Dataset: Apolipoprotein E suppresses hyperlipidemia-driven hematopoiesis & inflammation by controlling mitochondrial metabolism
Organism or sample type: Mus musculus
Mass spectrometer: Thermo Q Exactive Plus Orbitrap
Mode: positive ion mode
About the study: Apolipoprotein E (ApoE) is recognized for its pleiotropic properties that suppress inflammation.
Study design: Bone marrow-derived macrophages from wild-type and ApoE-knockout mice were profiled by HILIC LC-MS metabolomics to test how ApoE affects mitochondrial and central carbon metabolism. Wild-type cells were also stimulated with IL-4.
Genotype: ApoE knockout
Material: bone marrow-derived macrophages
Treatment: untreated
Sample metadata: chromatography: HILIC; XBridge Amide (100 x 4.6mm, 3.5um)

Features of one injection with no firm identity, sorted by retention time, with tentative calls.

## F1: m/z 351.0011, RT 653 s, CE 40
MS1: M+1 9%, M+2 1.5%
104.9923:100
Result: Probably not a sample metabolite as such: salt cluster ion, C8H12O8Na5+. Estimated probability 0.91.

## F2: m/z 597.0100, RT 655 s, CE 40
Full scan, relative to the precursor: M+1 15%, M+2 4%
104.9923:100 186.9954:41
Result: Probably not a sample metabolite as such: salt cluster ion, C14H21O14Na8+. Estimated probability 0.92.

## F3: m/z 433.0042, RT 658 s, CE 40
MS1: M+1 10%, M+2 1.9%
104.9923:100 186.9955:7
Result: Probably not a sample metabolite as such: salt cluster ion, C10H15O10Na6+. Estimated probability 0.87.

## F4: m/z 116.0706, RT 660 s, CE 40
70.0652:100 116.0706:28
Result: Ion C5H10NO2+, likely [M+H]+ of C5H9NO2; structure open. Class: Carboxylic acids and derivatives. Estimated probability 0.78.
Candidates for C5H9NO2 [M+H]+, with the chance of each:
Proline, O=C(O)C1CCCN1: 36%
not listed: 64%
Peak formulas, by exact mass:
116.0706 precursor
70.0652 C4H8N+ (loss of CH2O2)

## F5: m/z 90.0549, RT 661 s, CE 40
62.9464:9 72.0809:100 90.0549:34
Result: The ion is C3H8NO2+. This scan alone may not settle the call. Some main peaks are unassigned, so the spectrum may be mixed.

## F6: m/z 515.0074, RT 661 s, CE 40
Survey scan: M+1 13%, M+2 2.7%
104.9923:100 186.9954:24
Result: Probably not a sample metabolite as such: salt cluster ion, C12H18O12Na7+. Estimated probability 0.88.

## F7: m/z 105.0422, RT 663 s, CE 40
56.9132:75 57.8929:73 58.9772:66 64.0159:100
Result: Best ion formula, uncertain: C4H6N2Na+. Some main peaks are unassigned, so the spectrum may be mixed. The spectrum may be mixed.

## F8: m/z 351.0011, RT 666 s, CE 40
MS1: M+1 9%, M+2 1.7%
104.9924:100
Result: Probably not a sample metabolite as such: salt cluster ion, C8H12O8Na5+. Estimated probability 0.93.
